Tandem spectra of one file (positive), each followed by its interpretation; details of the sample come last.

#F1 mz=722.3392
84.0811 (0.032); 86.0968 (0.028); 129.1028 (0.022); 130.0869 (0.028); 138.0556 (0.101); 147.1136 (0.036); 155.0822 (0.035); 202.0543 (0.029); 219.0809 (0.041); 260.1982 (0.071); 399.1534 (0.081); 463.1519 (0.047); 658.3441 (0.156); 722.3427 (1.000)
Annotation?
Low-mass fragments fit 86.0968 C5H12N+, 84.0811 C5H10N+. No confident formula. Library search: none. tR 2.5 min.

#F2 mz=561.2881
86.0963 (0.186) (C5H12N+); 197.0920 (0.165) (C9H13N2O3+); 214.1185 (0.576) (C9H16N3O3+); 215.1219 (0.319); 244.0927 (0.185) (C9H14N3O5+); 327.1379 (0.156); 343.1612 (0.546) (C14H23N4O6+); 344.1645 (0.824); 412.2271 (0.156); 429.2534 (0.135); 440.2220 (0.201); 456.2454 (0.182) (C20H34N5O7+); 457.2484 (1.000); 544.2806 (0.184)
Identity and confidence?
Likely formula C23H40N6O10 ([M+H]+, ion C23H41N6O10+). tR 2.9 min.

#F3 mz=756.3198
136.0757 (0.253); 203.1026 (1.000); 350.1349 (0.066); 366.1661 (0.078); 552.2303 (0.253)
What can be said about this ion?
Low-mass fragments fit 136.0757 C8H10NO+. No confident formula. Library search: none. tR 3.1 min.

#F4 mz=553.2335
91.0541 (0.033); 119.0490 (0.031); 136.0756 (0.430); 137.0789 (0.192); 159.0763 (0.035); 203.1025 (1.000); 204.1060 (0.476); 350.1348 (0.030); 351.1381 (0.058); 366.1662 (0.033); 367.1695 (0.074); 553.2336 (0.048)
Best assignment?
Likely formula C24H33N5O10 ([M+H]+, ion C24H34N5O10+). Likely class: Polypeptides. What was isolated is the M+1 isotope of that ion. tR 3.1 min.

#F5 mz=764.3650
196.0604 (0.340); 213.0868 (0.164) (C9H13N2O4+); 217.1335 (0.546) (C13H17N2O+); 218.1368 (0.307); 226.1549 (0.201) (C11H20N3O2+); 244.1654 (1.000) (C11H22N3O3+); 245.1689 (0.364); 259.0746 (0.168); 277.0852 (0.388); 488.2868 (0.207); 489.2898 (0.445); 683.3589 (0.243); 701.3694 (0.986); 747.3571 (0.306)
Annotation?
Likely formula C35H53N7O10S ([M+H]+, ion C35H54N7O10S+). tR 3.3 min.
Candidates for C35H53N7O10S [M+H]+, with the chance of each: CS(=O)CCC(NC(=O)C(N)CCC(=O)O)C(=O)N1CCCC1C(=O)NC(Cc1ccccc1)C(=O)N1CCCC1C(=O)NC(CCCCN)C(=O)O (in silico): 0.20; none of these: 0.80

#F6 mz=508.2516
70.0649 (0.064) (C4H8N+); 83.0601 (0.022) (C4H7N2+); 86.0962 (0.087) (C5H12N+); 110.0710 (0.517) (C5H8N3+); 120.0805 (0.027) (C8H10N+); 141.1020 (0.026) (C7H13N2O+); 169.0968 (0.027) (C8H13N2O2+); 207.1126 (0.026) (C11H15N2O2+); 209.1030 (0.043) (C9H13N4O2+); 227.1136 (0.168) (C9H15N4O3+); 391.2088 (0.137) (C18H27N6O4+); 403.1976 (0.024) (C20H27N4O5+); 419.2038 (0.121) (C19H27N6O5+ (C3H7NO2 lost)); 508.2510 (1.000) (precursor)
Best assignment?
Likely formula C22H33N7O7 ([M+H]+, ion C22H34N7O7+). A better scan would help confirm this. tR 3.8 min.
Candidates for C22H33N7O7 [M+H]+, with the chance of each: CCC(C)C(NC(=O)CNC(=O)C1CCC(=O)N1)C(=O)NC(Cc1cnc[nH]1)C(=O)NC(C)C(=O)O (in silico): 0.17; none of these: 0.83

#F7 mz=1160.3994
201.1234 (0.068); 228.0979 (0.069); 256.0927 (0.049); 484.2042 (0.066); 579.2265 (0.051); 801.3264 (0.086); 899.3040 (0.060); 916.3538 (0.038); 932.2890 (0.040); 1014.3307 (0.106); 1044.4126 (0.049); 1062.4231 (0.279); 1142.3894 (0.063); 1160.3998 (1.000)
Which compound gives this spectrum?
Neutral losses: H2O to 1142.3894, H3PO4 to 1062.4231. No confident formula. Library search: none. tR 4.6 min.

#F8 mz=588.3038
120.0807 (0.046) (C8H10N+); 183.1127 (0.064) (C9H15N2O2+); 199.1076 (0.201) (C9H15N2O3+); 217.1334 (0.139) (C13H17N2O+); 227.1025 (0.367) (C10H15N2O4+); 229.1182 (0.128) (C10H17N2O4+); 229.1546 (0.230) (C11H21N2O3+); 245.1283 (0.078) (C14H17N2O2+); 247.1287 (0.044) (C10H19N2O5+); 326.1708 (0.038); 344.1815 (1.000) (C15H26N3O6+); 360.1951 (0.037); 491.2499 (0.068) (C24H35N4O7+ (C5H7NO lost)); 588.3026 (0.767) (precursor)
What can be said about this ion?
Likely formula C29H41N5O8 ([M+H]+, ion C29H42N5O8+). tR 7.2 min.
Candidates for C29H41N5O8 [M+H]+, with the chance of each: CC(C)C(NC(=O)C(CCC(=O)O)NC(=O)C1CCCN1C(=O)C(Cc1ccccc1)NC(=O)C1CCCN1)C(=O)O (in silico): 0.22; none of these: 0.78

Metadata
Sample origin: Escherichia coli
Acquired on: Orbitrap Fusion Lumos
Study design: Escherichia coli BL21(DE3) expressing a Bifidobacterium bile salt hydrolase is grown overnight with bile acids. Two sets were tested: unconjugated cholic and deoxycholic acid (CD) and conjugated taurocholic and glycocholic acid (TG). Untreated cultures and medium-only controls are included.
Preparation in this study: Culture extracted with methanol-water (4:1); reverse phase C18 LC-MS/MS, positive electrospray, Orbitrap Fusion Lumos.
Sample: bile acid set: unconjugated (CD); strain: BL21(DE3); method: C18 reverse phase, positive ESI, Orbitrap Fusion Lumos; treatment: cholic acid and deoxycholic acid; extract: methanol-water (4:1); genotype: expressing Bifidobacterium bile salt hydrolase; material: bacterial culture
Project: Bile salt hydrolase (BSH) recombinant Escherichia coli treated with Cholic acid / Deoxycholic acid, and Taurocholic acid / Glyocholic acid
